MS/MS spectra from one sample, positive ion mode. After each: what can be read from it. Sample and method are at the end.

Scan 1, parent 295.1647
86.0966=100 [C5H12N+] / 182.0814=13 [C9H12NO3+] / 136.0759=9 [C8H10NO+] / 295.1664=6 [precursor] / 85.0286=5 [C4H5O2+] / 165.0550=5 [C9H9O3+] / 135.0445=4 [C8H7O2+] / 123.0441=2
Identity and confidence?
[M+H]+ of C15H22N2O4; a weak lead is H-Leu-Tyr-OH, CC(C)CC(N)C(=O)NC(Cc1ccc(O)cc1)C(=O)O or something close to it. Class: Carboxylic acids and derivatives. Elutes at 1.5 min.
Possible structures for C15H22N2O4 [M+H]+ (probability): H-Leu-Tyr-OH, CC(C)CC(N)C(=O)NC(Cc1ccc(O)cc1)C(=O)O (0.65); Ile-Tyr, CCC(C)C(N)C(=O)NC(Cc1ccc(O)cc1)C(=O)O (0.11); something else (0.24)

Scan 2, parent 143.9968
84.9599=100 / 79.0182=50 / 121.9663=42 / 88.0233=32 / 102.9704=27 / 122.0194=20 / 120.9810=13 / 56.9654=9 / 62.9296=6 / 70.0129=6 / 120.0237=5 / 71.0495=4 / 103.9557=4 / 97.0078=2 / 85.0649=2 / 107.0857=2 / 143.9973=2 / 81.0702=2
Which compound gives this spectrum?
Likely inorganic or metal-containing ion. A better scan would help confirm this. Elutes at 1.5 min.

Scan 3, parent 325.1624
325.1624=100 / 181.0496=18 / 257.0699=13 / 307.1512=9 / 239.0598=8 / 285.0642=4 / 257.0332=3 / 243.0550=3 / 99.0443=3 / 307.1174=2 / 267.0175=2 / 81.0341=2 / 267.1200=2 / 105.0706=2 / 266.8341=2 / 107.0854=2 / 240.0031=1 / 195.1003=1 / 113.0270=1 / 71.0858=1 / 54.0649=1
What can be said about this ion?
C15H26NaO6+; most likely C15H26O6 as [M+Na]+. No structure assigned. Elutes at 1.5 min.

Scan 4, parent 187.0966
123.0806=100 / 155.0341=92 / 127.0391=46 [C6H7O3+ (loss of C3H8O)] / 151.0756=46 [C9H11O2+ (loss of 2 H2O)] / 95.0857=31 [C7H11+ (loss of C2H4O4)] / 169.0862=23 [C9H13O3+ (loss of H2O)] / 81.0702=21 [C6H9+] / 141.0548=18 [C7H9O3+ (loss of C2H6O)] / 141.0911=15 [C8H13O2+ (loss of CH2O2)] / 105.0701=12 [C8H9+ (loss of CH6O4)] / 109.0650=10 [C7H9O+ (loss of C2H6O3)] / 79.0545=10 [C6H7+] / 109.0286=7 [C6H5O2+ (loss of C3H10O2)] / 111.0442=7 [C6H7O2+ (loss of C3H8O2)] / 187.0971=6 [precursor] / 127.0755=5 [C7H11O2+ (loss of C2H4O2)] / 99.0807=5 [C6H11O+ (loss of C3H4O3)] / 129.0913=4 [C7H13O2+ (loss of C2H2O2)] / 124.0840=4 / 67.0546=4 / 84.9599=4 / 169.0497=3 / 125.0596=3 / 156.0372=3 / 55.9350=3 / 56.9653=3 / 97.0649=3 / 152.0789=3
Annotation?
C9H15O4+; most likely C9H14O4 as [M+H]+. No structure assigned. Elutes at 1.5 min.

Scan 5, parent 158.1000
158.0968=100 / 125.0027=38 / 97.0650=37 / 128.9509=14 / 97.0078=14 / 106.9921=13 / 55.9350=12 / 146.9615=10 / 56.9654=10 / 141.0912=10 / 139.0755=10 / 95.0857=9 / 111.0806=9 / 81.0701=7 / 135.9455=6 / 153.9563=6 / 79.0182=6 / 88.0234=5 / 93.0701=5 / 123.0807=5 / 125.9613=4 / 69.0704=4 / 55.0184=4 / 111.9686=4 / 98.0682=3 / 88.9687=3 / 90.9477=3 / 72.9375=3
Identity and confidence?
Small ions: 95.0857 C7H11+, 81.0701 C6H9+, 69.0704 C5H9+. No formula scored well. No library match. Elutes at 1.5 min.

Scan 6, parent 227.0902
227.0904=100 [precursor] / 125.0963=82 / 109.1013=60 [C8H13+] / 149.0965=56 [C10H13O+ (loss of CH2O4)] / 167.0707=54 [C9H11O3+ (loss of C2H4O2)] / 123.0806=53 / 99.0442=50 [C5H7O2+] / 151.1120=49 / 109.0650=45 [C7H9O+] / 209.1541=38 / 151.0392=35 [C8H7O3+ (loss of C3H8O2)] / 183.0312=35 / 107.0856=33 [C8H11+] / 151.0755=32 [C9H11O2+ (loss of C2H4O3)] / 167.1068=32 / 121.1014=28 / 93.0702=27 [C7H9+] / 191.1071=26 / 71.0496=26 [C4H7O+] / 81.0701=25 [C6H9+] / 125.0602=23 [C7H9O2+] / 97.0649=23 [C6H9O+] / 111.0808=23 [C7H11O+] / 163.1121=23 / 181.0499=23 [C9H9O4+ (loss of C2H6O)] / 95.0493=22 [C6H7O+] / 95.0857=22 [C7H11+] / 135.0806=22
Which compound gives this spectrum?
C11H15O5+; most likely C11H14O5 as [M+H]+. No structure assigned. A better scan would help confirm this. Elutes at 1.5 min.
Possible structures for C11H14O5 [M+H]+ (probability): COc1cc(C(=O)CCO)cc(OC)c1O (0.19); 3-hydroxy-1-(2-hydroxy-4,5-dimethoxyphenyl)propan-1-one, COc1cc(O)c(C(=O)CCO)cc1OC (0.18); 3-hydroxy-1-(2-hydroxy-4,6-dimethoxyphenyl)propan-1-one, COc1cc(O)c(C(=O)CCO)c(OC)c1 (0.05); 3-hydroxy-1-(3-hydroxy-4,5-dimethoxyphenyl)propan-1-one, COc1cc(C(=O)CCO)cc(O)c1OC (0.03); something else (0.55)

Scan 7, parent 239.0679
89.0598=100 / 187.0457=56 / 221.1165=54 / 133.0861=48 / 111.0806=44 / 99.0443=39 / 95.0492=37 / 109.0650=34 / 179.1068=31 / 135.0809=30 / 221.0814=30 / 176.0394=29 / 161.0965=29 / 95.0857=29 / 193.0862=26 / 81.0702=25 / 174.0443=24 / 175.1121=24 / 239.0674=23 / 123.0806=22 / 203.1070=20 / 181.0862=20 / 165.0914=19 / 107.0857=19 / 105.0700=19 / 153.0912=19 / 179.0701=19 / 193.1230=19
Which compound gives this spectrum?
Small ions: 111.0806 C7H11O+, 109.0650 C7H9O+, 105.0700 C8H9+, 99.0443 C5H7O2+, 95.0857 C7H11+, 89.0598 C4H9O2+, 81.0702 C6H9+. No formula scored well. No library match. Elutes at 1.5 min.

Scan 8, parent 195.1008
195.1007=100 [precursor] / 135.0805=96 / 135.0442=71 [C8H7O2+ (loss of C3H8O)] / 149.0963=57 [C10H13O+ (loss of CH2O2)] / 141.0547=51 [C7H9O3+ (loss of C4H6)] / 107.0856=45 [C8H11+ (loss of C3H4O3)] / 151.0396=42 [C8H7O3+ (loss of C3H8)] / 177.0913=38 [C11H13O2+ (loss of H2O)] / 93.0700=38 [C7H9+] / 89.0599=37 / 113.9637=37 / 109.9589=35 / 131.0856=33 [C10H11+ (loss of CH2O2 + H2O)] / 55.0184=33 [C3H3O+] / 56.9653=33 / 109.0649=30 [C7H9O+ (loss of C4H6O2)] / 95.0492=27 [C6H7O+] / 58.0657=26 / 183.0309=22 / 121.1015=22 / 131.9742=21 / 172.9528=20 / 152.0419=18 / 174.0255=18 / 79.0545=18 [C6H7+] / 121.0648=18 [C8H9O+ (loss of C3H6O2)] / 107.0491=17 [C7H7O+ (loss of C4H8O2)] / 81.0701=17 [C6H9+]
Best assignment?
C11H15O3+; most likely C11H14O3 as [M+H]+. No structure assigned. Elutes at 1.5 min.

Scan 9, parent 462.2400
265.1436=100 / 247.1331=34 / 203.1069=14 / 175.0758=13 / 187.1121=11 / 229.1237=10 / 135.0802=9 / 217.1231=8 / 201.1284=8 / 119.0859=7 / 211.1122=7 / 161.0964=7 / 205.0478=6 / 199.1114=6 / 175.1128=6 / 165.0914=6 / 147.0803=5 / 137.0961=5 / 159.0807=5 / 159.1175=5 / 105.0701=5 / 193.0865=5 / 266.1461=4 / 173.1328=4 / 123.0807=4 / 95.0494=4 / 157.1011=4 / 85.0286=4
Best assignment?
Small ions: 119.0859 C9H11+. Tentative formulas, best first: C27H32N3O4+, score 0.09. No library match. Elutes at 1.5 min.

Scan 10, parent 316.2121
316.2117=100 [precursor] / 216.1235=66 [C10H18NO4+] / 102.0915=50 [C5H12NO+] / 123.1168=16 [C9H15+] / 176.0920=14 [C7H14NO4+] / 159.0655=13 [C7H11O4+] / 87.0442=11 [C4H7O2+] / 58.0657=11 [C3H8N+] / 263.0914=9 / 86.0965=7 [C5H12N+] / 81.0701=7 [C6H9+] / 99.0443=6 [C5H7O2+] / 155.0682=6 / 115.0390=5 [C5H7O3+] / 192.0784=5 / 165.0547=5 [C9H9O3+] / 84.0809=4 [C5H10N+] / 85.0650=4 [C5H9O+] / 170.0574=4 / 281.1009=4 / 175.0964=3 [C8H15O4+] / 209.0807=3 / 197.0804=3 / 199.1803=3 / 81.0338=3 [C5H5O+] / 151.0759=2 / 193.0856=2 / 185.0800=2
What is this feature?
[M+H]+ of C16H29NO5; best candidate, uncertain: COC(=O)CCC(=O)OCCN1C(C)(C)CC(O)CC1(C)C. Elutes at 1.5 min.
Possible structures for C16H29NO5 [M+H]+ (probability): COC(=O)CCC(=O)OCCN1C(C)(C)CC(O)CC1(C)C (0.58); C=C(CC(=O)OC)OOCCN1C(C)(C)CC(O)CC1(C)C (0.07); COC(=O)CCC(=O)OCCN1C(C)(C)CCC(O)C1(C)C (0.05); something else (0.30)

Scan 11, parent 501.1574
501.1583=100 [precursor] / 137.0599=75 [C8H9O2+] / 138.0632=10 / 317.0858=3 / 369.1173=3 / 140.0685=3
What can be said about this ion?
[M+Na]+ of C20H30O13; a weak lead is Kelampayoside A, COc1cc(OC2OC(COC3OCC(O)(CO)C3O)C(O)C(O)C2O)cc(OC)c1OC or something close to it. Elutes at 1.6 min.
Possible structures for C20H30O13 [M+Na]+ (probability): Kelampayoside A, COc1cc(OC2OC(COC3OCC(O)(CO)C3O)C(O)C(O)C2O)cc(OC)c1OC (0.10); COc1cc(OC2OC(COC3OCC(O)C(O)C3O)C(O)C(O)C2O)cc(OC)c1OC (0.05); something else (0.85)

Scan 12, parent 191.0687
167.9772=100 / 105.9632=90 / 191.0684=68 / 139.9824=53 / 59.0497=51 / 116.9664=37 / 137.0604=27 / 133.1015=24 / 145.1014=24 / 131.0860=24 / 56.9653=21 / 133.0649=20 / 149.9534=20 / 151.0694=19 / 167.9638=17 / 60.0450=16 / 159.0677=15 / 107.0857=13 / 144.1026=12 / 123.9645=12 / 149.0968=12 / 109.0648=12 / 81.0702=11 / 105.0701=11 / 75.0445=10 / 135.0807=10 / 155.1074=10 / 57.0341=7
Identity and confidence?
Tentative composition C9H12NaO3+. A better scan would help confirm this. Much of the strong signal is not assigned to this ion. Elutes at 1.6 min.

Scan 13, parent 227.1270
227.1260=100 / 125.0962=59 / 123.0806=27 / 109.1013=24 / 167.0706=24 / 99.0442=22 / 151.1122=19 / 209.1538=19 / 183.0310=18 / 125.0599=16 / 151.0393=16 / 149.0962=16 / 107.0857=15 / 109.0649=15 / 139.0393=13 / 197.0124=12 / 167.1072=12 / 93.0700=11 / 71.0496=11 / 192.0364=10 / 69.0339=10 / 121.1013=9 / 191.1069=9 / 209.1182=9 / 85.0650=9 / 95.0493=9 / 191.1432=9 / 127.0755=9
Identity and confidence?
Mass differences fit 2 H2O to 191.1069, C2H4O2 to 167.1072. Tentative formulas, best first: C12H19O4+, score 0.79. The first would be C12H18O4 as [M+H]+. Under C12H19O4+: fragments: 209.1182 C12H17O3+, 191.1069 C12H15O2+, 167.1072 C10H15O2+, 167.0706 C9H11O3+, 151.1122 C10H15O+, 149.0962 C10H13O+, 139.0393 C7H7O3+, 127.0755 C7H11O2+, 125.0599 C7H9O2+, 109.1013 C8H13+, 109.0649 C7H9O+, 107.0857 C8H11+, 99.0442 C5H7O2+, 95.0493 C6H7O+, 93.0700 C7H9+, 85.0650 C5H9O+, 71.0496 C4H7O+, 69.0339 C4H5O+. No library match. Elutes at 1.6 min.

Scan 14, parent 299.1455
299.1462=100 [precursor] / 281.1355=16 [C13H22NaO5+ (loss of H2O)] / 251.1256=10 [C12H20NaO4+ (loss of CH4O2)] / 89.0599=10 [C4H9O2+] / 263.0916=6 / 133.0861=5 / 197.0805=5 [C10H13O4+] / 268.0700=5 / 283.1754=5 / 81.0338=4 [C5H5O+] / 259.0676=3 / 55.0185=2 [C3H3O+] / 185.0807=2 [C9H13O4+] / 177.1120=2 [C8H17O4+] / 221.0822=2 / 99.0441=2 [C5H7O2+] / 281.1021=2 / 194.0574=2 / 241.1052=1 [C10H18NaO5+ (loss of C3H6O)] / 251.0914=1 / 223.0970=1 / 263.1267=1 / 153.0550=1 [C8H9O3+] / 253.0745=1 / 167.0696=1 / 225.1100=1 [C10H18NaO4+ (loss of C3H6O2)] / 271.0851=1 / 181.0499=1
Annotation?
C13H24NaO6+; most likely C13H24O6 as [M+Na]+. No structure assigned. A better scan would help confirm this. Elutes at 1.6 min.

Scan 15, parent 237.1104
237.1102=100 [precursor] / 187.0459=6 / 151.0394=4 / 109.0649=4 [C7H9O+] / 81.0701=4 [C6H9+] / 168.0259=4 / 219.1017=4 / 219.0655=3 / 174.0443=3 / 167.0706=3 [C9H11O3+ (loss of C2H7NaO)] / 178.0402=3 / 137.0600=3 [C8H9O2+] / 99.0444=3 [C5H7O2+] / 56.9654=3 / 177.0914=3 [C11H13O2+ (loss of H5NaO2)] / 87.0443=3 [C4H7O2+] / 121.1012=3 / 95.0856=3 [C7H11+] / 191.1069=2 / 93.0698=2 [C7H9+] / 135.0806=2 / 125.0599=2 [C7H9O2+] / 105.0699=2 [C8H9+] / 149.0966=2 [C10H13O+ (loss of CH5NaO3)] / 172.9526=2 / 215.0593=2 / 149.0600=2 [C9H9O2+ (loss of C2H9NaO2)] / 95.0493=1 [C6H7O+]
Identity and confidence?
Tentative composition C11H18NaO4+. This ion alone may not settle the call. Elutes at 1.6 min.

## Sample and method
Organism or sample type: Homo sapiens
Acquired on: Q Exactive
Method: C18 positive ESI, Q Exactive
Clinical group: healthy
Material: oral cavity
Extract: ethanol-water (9:1)
Title: Amerindians UrbanizationGradient
